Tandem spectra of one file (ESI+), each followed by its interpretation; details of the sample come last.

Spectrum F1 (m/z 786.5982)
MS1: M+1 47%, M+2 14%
<184.074, 1000> [C5H15NO4P+],<185.076, 48>,<786.604, 248> [C44H85NO8P+ (precursor)]
Assignment: Best ion formula, uncertain: C44H85NO8P+. Likely class: Glycerophospholipids. Confidence 0.88. Retention time: 4.8 min. CE 20.

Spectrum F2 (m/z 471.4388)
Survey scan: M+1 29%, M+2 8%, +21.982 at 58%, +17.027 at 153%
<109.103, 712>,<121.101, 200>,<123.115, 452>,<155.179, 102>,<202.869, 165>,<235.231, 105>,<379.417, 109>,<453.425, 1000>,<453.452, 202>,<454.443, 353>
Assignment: Best ion formula, uncertain: C29H59O4+. Some main peaks are unassigned, so the spectrum may be mixed. Retention time: 4.8 min. CE 20.

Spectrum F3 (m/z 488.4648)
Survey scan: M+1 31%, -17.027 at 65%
<109.102, 195> [C8H13+],<111.116, 96> [C8H15+],<111.134, 77>,<123.118, 163> [C9H15+],<361.430, 72>,<362.397, 127>,<379.396, 83> [C26H51O+],<397.398, 75>,<453.430, 1000> [C29H57O3+],<454.435, 573>
Assignment: A weak lead: MG 26:0, C29H58O4, [M+NH4]+. Confidence 0.63. Retention time: 4.8 min. CE 20.

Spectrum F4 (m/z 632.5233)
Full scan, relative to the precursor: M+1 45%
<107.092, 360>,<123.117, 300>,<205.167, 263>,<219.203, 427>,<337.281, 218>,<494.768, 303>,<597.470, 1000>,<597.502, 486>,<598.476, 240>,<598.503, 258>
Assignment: Best ion formula, uncertain: C39H70NO5+. Retention time: 4.8 min. CE 20.

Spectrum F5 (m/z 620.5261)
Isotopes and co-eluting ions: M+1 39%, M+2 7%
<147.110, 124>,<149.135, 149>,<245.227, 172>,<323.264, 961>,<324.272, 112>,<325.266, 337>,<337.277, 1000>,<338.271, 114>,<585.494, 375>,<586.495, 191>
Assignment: Best ion formula, uncertain: C38H70NO5+. A better scan would help confirm this. Retention time: 4.8 min. CE 20.

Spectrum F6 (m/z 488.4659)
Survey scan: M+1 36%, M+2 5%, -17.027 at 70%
<109.102, 264> [C8H13+],<111.118, 133>,<123.113, 42>,<137.129, 97>,<379.391, 84> [C26H51O+],<397.397, 126>,<397.409, 73>,<453.428, 1000> [C29H57O3+],<454.424, 348> [C28H56NO3+],<455.425, 62>
Assignment: Best ion formula, uncertain: C29H62NO4+. Confidence 0.74. Retention time: 4.8 min. CE 20.

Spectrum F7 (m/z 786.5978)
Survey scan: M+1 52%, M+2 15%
<184.073, 1000> [C5H15NO4P+],<786.600, 305> [C44H85NO8P+ (precursor)]
Assignment: Best ion formula, uncertain: C44H85NO8P+. Confidence 0.86. Retention time: 4.8 min. CE 20.

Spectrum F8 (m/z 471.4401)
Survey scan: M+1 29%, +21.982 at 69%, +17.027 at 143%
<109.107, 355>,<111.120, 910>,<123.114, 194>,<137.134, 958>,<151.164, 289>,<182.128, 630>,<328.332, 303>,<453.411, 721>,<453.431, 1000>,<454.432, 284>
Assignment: A weak lead: MG 26:0, C29H58O4, [M+H]+. Some main peaks are unassigned, so the spectrum may be mixed. Retention time: 4.8 min. CE 20.

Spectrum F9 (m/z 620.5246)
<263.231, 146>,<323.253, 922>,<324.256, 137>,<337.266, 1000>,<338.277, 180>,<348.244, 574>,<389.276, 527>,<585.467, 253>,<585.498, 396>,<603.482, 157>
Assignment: Best ion formula, uncertain: C38H70NO5+. A better scan would help confirm this. Some main peaks are unassigned, so the spectrum may be mixed. Retention time: 4.8 min. CE 20.

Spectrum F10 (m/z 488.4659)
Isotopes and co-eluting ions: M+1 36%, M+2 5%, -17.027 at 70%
<109.100, 474> [C8H13+],<109.108, 127>,<111.117, 231> [C8H15+],<123.112, 113>,<137.136, 155>,<361.397, 122>,<453.430, 1000> [C29H57O3+],<454.436, 369>,<455.428, 248>,<456.432, 180>
Assignment: A weak lead: MG 26:0, C29H58O4, [M+NH4]+. Confidence 0.58. Retention time: 4.8 min. CE 20.

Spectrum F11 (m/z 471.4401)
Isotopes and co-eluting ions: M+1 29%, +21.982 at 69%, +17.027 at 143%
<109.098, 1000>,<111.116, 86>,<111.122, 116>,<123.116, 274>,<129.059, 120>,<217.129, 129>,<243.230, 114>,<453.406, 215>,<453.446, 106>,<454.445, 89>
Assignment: Best ion formula, uncertain: C29H59O4+. This ion alone may not settle the call. Some main peaks are unassigned, so the spectrum may be mixed. Retention time: 4.8 min. CE 20.

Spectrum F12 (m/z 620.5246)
<323.210, 92>,<323.260, 634> [C20H35O3+],<324.262, 99>,<325.266, 96>,<325.275, 263> [C20H37O3+],<335.257, 118> [C21H35O3+],<337.274, 557> [C21H37O3+],<338.278, 71>,<585.471, 1000>,<587.493, 73>
Assignment: Best ion formula, uncertain: C38H70NO5+. Confidence 0.74. Retention time: 4.8 min. CE 20.

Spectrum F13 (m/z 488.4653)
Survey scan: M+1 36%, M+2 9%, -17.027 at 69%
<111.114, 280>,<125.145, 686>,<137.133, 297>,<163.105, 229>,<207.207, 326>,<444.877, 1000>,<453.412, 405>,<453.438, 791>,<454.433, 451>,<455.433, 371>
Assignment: Best ion formula, uncertain: C29H62NO4+. A better scan would help confirm this. Some main peaks are unassigned, so the spectrum may be mixed. Retention time: 4.8 min. CE 20.

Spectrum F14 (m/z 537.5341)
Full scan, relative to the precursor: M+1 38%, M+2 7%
<281.294, 222> [C18H37N2+],<282.280, 1000> [C18H36NO+],<283.280, 185>,<299.305, 171> [C18H39N2O+],<537.538, 69> [C34H69N2O2+ (precursor)]
Assignment: Tentatively N-[2-(hexadecanoylamino)ethyl]hexadecanamide, CCCCCCCCCCCCCCCC(=O)NCCNC(=O)CCCCCCCCCCCCCCC or a related isomer (C34H68N2O2, [M+H]+). Confidence 0.68. Retention time: 4.9 min. CE 20.
Possible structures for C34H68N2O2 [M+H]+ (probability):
N-[2-(hexadecanoylamino)ethyl]hexadecanamide, CCCCCCCCCCCCCCCC(=O)NCCNC(=O)CCCCCCCCCCCCCCC, p=0.68
none of these, p=0.32

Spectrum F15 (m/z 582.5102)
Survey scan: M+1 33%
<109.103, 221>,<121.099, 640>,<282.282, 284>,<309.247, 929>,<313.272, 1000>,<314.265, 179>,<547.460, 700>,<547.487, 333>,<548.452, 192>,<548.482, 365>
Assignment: Best ion formula, uncertain: C35H68NO5+. Retention time: 4.9 min. CE 20.

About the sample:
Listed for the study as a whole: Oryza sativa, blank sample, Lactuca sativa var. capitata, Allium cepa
Mass spectrometer: Waters Xevo G2 Q-Tof
Sample: tissue: seed; organism: Cucurbita maxima
Data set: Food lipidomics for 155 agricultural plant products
